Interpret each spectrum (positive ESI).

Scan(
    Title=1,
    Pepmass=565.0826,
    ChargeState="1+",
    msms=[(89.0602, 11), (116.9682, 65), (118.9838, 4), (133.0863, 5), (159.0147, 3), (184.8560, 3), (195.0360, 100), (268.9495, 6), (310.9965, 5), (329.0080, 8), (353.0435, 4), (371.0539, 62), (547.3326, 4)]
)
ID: Low-mass fragments fit 133.0863 C6H13O3+, 89.0602 C4H9O2+. RT = 3.8 min

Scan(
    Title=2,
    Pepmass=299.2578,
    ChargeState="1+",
    msms=[(57.0706, 40, "C4H9+"), (58.0658, 79), (67.0549, 29, "C5H7+"), (69.0705, 77, "C5H9+"), (71.0861, 42, "C5H11+"), (81.0704, 28, "C6H9+"), (83.0859, 25, "C6H11+"), (85.1017, 26, "C6H13+"), (89.0598, 23), (95.0859, 93, "C7H11+"), (97.1016, 35, "C7H13+"), (102.8494, 19), (106.0654, 100), (107.0858, 19, "C8H11+ loss of C10H24O3"), (112.1357, 18), (113.0961, 24, "C7H13O+ loss of C11H22O2"), (121.1005, 21), (122.9929, 22), (123.1165, 22, "C9H15+ loss of C9H20O3"), (185.1640, 18), (259.0675, 19), (299.2580, 97, "C18H35O3+ precursor")]
)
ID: Ion C18H35O3+, likely [M+H]+ of C18H34O3; structure open. Estimated probability 0.80. RT = 3.8 min.
Candidates, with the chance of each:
  0.17 FA 18:1+1O, CCCCCCCCC1OC1CCCCCCCC(=O)O as [M+H]+
  0.07 12-Oxooctadecanoic acid, CCCCCCC(=O)CCCCCCCCCCC(=O)O as [M+H]+
  0.03 9,10-Dihydroxystearic acid, CCCCCCCCC(O)C(O)CCCCCCCC(=O)O as [M+H-H2O]+
  0.73 other

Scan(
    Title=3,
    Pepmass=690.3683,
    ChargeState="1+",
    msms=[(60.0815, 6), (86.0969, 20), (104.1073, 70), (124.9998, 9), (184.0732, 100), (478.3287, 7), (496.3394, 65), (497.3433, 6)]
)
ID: Low-mass fragments fit 104.1073 C5H14NO+, 86.0969 C5H12N+. RT = 3.8 min

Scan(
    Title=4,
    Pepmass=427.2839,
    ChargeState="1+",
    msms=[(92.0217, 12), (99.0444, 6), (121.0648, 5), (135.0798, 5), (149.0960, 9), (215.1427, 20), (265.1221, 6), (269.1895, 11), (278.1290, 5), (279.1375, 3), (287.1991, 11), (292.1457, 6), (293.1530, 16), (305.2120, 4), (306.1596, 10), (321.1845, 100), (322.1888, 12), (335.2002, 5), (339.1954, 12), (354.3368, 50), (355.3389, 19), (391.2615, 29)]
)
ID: Low-mass fragments fit 121.0648 C8H9O+, 99.0444 C5H7O2+. RT = 3.8 min

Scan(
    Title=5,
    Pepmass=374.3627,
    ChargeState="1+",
    msms=[(88.0761, 9, "C4H10NO+"), (92.0207, 25), (102.0919, 6, "C5H12NO+"), (127.9596, 4), (173.0203, 5), (312.3267, 40, "C20H42NO+ loss of C2H6O2"), (374.3623, 100, "C22H48NO3+ precursor")]
)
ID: Ion formula probably C22H48NO3+. Estimated probability 0.83. RT = 3.8 min.
Candidates, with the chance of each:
  0.17 2-[hexadecyl-[2-(2-hydroxyethoxy)ethyl]amino]ethanol, CCCCCCCCCCCCCCCCN(CCO)CCOCCO as [M+H]+
  0.10 bis(2-hydroxyethyl)-(2-hydroxyheptadecyl)-methylazanium, CCCCCCCCCCCCCCCC(O)C[N+](C)(CCO)CCO as [M]+
  0.73 other

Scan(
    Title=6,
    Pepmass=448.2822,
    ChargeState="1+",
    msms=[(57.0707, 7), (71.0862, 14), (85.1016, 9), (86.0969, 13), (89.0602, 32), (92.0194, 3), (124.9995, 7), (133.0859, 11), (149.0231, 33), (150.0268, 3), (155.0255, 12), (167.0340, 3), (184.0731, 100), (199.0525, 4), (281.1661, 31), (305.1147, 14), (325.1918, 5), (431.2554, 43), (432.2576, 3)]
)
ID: Low-mass fragments fit 133.0859 C6H13O3+, 89.0602 C4H9O2+, 86.0969 C5H12N+, 85.1016 C6H13+, 71.0862 C5H11+. RT = 3.8 min

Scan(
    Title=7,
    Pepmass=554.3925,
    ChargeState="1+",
    msms=[(60.0815, 5, "C3H10N+"), (86.0969, 17, "C5H12N+"), (104.1073, 77, "C5H14NO+"), (124.9999, 8, "C2H6O4P+"), (184.0731, 100), (478.3318, 7, "C24H49NO6P+ loss of C2H8N2O"), (496.3396, 72, "C24H51NO7P+ loss of C2H6N2"), (497.3450, 8)]
)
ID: Ion C26H57N3O7P+, likely [M+NH4]+ of C26H53N2O7P; structure open. Estimated probability 0.72. RT = 3.8 min

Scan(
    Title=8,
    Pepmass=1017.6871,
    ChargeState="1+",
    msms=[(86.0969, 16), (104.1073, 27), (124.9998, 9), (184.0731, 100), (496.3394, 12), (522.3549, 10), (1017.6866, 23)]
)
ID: Low-mass fragments fit 104.1073 C5H14NO+, 86.0969 C5H12N+. RT = 3.9 min

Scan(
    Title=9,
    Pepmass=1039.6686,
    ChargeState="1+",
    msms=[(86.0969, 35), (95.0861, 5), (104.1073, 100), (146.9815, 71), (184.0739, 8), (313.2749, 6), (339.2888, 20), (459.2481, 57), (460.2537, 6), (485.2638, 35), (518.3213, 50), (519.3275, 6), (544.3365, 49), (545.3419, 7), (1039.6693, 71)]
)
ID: Low-mass fragments fit 104.1073 C5H14NO+, 86.0969 C5H12N+. RT = 3.9 min

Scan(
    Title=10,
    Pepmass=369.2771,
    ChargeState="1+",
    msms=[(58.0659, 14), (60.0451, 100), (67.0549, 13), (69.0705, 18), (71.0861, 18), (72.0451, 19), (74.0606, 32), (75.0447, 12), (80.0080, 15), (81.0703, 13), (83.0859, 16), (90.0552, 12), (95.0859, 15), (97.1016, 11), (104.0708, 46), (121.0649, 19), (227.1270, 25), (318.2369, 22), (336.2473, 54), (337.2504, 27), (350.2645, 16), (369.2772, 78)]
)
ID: Low-mass fragments fit 121.0649 C8H9O+, 104.0708 C4H10NO2+, 97.1016 C7H13+, 95.0859 C7H11+, 90.0552 C3H8NO2+, 83.0859 C6H11+, 81.0703 C6H9+, 75.0447 C3H7O2+, 74.0606 C3H8NO+, 72.0451 C3H6NO+, 71.0861 C5H11+, 69.0705 C5H9+, 67.0549 C5H7+. RT = 3.9 min

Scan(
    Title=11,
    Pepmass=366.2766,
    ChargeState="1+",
    msms=[(60.0452, 40, "C2H6NO+"), (67.0549, 4, "C5H7+"), (69.0706, 7, "C5H9+"), (72.0451, 9, "C3H6NO+"), (74.0607, 15, "C3H8NO+"), (75.0447, 4, "C3H7O2+"), (78.0111, 9, "C2H5ClN+"), (81.0705, 4, "C6H9+"), (83.0861, 9, "C6H11+"), (90.0553, 5, "C3H8NO2+"), (93.0704, 4, "C7H9+"), (95.0859, 5, "C7H11+"), (97.1015, 4, "C7H13+"), (104.0709, 19, "C4H10NO2+"), (250.2526, 3), (280.2631, 6), (286.2291, 7), (316.2404, 13, "C18H35ClNO+ loss of CH6O2"), (334.2500, 34), (335.2529, 4), (348.2664, 10, "C19H39ClNO2+ loss of H2O"), (366.2764, 100, "C19H41ClNO3+ precursor")]
)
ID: Ion formula probably C19H41ClNO3+. Estimated probability 0.72. RT = 3.9 min

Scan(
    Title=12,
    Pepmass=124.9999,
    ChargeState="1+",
    msms=[(70.0657, 3), (84.0814, 3), (84.9603, 20), (98.9845, 73, "H4O4P+ loss of C2H2"), (124.9998, 100, "C2H6O4P+ precursor")]
)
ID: Ion formula probably C2H6O4P+. May be an in-source fragment. Estimated probability 0.50. RT = 3.9 min

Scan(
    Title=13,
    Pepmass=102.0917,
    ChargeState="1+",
    msms=[(53.0030, 33), (58.0658, 19, "C3H8N+ loss of C2H4O"), (59.0499, 100, "C3H7O+ loss of C2H5N"), (60.0451, 26, "C2H6NO+ loss of C3H6"), (60.0532, 7), (61.0291, 53), (67.9899, 5), (72.0813, 10, "C4H10N+ loss of CH2O"), (74.0970, 60, "C4H12N+ loss of CO"), (84.0893, 6), (102.0918, 11, "C5H12NO+ precursor")]
)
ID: Ion formula probably C5H12NO+. May be an in-source fragment. Estimated probability 0.90. RT = 4.0 min

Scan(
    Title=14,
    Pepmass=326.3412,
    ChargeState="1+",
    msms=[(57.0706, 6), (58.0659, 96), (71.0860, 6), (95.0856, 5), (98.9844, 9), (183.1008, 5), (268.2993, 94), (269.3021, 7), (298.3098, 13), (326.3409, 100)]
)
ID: Ion formula probably C21H44NO+. RT = 4.0 min

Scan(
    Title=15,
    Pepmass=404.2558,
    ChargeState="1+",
    msms=[(57.0706, 12, "C4H9+"), (71.0862, 33, "C5H11+"), (85.1016, 18, "C6H13+"), (89.0601, 46), (133.0858, 16), (155.0255, 53, "C8H8ClO+"), (169.0412, 5, "C9H10ClO+"), (173.0363, 4), (199.0513, 12), (261.0882, 100), (262.0916, 4), (281.1660, 25), (325.1923, 4), (387.2289, 31), (404.2543, 3, "C21H39ClNO4+ precursor")]
)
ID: Ion C21H39ClNO4+, likely [M+NH4]+ of C21H35ClO4; structure open. Estimated probability 0.96. RT = 4.0 min.
Candidates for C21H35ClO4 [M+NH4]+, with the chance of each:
  0.08 2-[2-[2-(2-chloro-4-nonylphenoxy)ethoxy]ethoxy]ethanol, CCCCCCCCCc1ccc(OCCOCCOCCO)c(Cl)c1
  0.08 CCCCCCC(C)(C)c1ccc(OCCOCCOCCO)c(Cl)c1 (in silico)
  0.84 other

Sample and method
Organism: Homo sapiens
Acquired on: Q-Exactive MS
Study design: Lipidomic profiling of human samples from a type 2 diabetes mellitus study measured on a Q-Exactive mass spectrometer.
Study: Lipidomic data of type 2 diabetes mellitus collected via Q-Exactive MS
Keywords: metabolomics
